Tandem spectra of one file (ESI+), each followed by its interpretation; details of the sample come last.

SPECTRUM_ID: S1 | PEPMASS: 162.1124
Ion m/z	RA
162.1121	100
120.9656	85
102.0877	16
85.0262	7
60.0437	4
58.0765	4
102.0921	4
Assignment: The ion is C7H16NO3+. A better scan would help confirm this. Retention time: 22 s.

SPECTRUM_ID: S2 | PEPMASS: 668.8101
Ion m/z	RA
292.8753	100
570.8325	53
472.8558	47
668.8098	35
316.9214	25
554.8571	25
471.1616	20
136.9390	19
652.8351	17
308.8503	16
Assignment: Reads as inorganic or metal-containing ion. Retention time: 24 s.

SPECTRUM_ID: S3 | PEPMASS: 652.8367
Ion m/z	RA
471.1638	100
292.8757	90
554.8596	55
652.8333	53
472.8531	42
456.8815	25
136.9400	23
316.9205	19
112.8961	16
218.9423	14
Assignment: Reads as inorganic or metal-containing ion. Retention time: 24 s.

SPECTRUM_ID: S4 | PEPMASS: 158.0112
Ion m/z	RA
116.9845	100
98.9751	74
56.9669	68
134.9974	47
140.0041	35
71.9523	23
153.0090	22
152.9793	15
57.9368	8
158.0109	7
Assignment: Reads as calcium adduct ion (CaC4H8NO3+). Retention time: 7 s.

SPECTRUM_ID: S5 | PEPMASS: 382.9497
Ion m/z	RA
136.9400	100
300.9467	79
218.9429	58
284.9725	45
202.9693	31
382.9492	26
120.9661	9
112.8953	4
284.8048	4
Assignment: Reads as inorganic or metal-containing ion. Retention time: 23 s.

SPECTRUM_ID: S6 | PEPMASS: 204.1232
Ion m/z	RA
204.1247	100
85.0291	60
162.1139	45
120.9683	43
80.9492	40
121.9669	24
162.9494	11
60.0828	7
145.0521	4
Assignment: The ion is C9H18NO4+. A better scan would help confirm this. Retention time: 23 s.

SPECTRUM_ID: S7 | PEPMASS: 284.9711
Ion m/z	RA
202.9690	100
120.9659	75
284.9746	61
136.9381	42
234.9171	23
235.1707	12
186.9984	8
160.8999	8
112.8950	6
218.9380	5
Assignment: Reads as inorganic or metal-containing ion. Retention time: 27 s.

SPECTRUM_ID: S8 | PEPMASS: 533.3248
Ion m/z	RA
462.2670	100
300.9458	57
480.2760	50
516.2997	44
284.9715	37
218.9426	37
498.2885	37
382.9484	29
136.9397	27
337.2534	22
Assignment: [M+NH4]+ of C26H45NO7S; a weak lead is Taurocholic acid, CC(CCC(=O)NCCS(=O)(=O)O)C1CCC2C3C(O)CC4CC(O)CCC4(C)C3CC(O)C12C or something close to it. Likely class: Steroids and steroid derivatives. A better scan would help confirm this. Retention time: 24 s.
Peaks: 516.2997 C26H46NO7S+; 498.2885 C26H44NO6S+; 480.2760 C26H42NO5S+; 462.2670 C26H40NO4S+

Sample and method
Organism or sample type: Mus musculus
Preparation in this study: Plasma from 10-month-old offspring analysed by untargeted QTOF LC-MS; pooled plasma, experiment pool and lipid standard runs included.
Time: 10 months
Material: plasma
Treatment: maternal control diet plus BPA
Data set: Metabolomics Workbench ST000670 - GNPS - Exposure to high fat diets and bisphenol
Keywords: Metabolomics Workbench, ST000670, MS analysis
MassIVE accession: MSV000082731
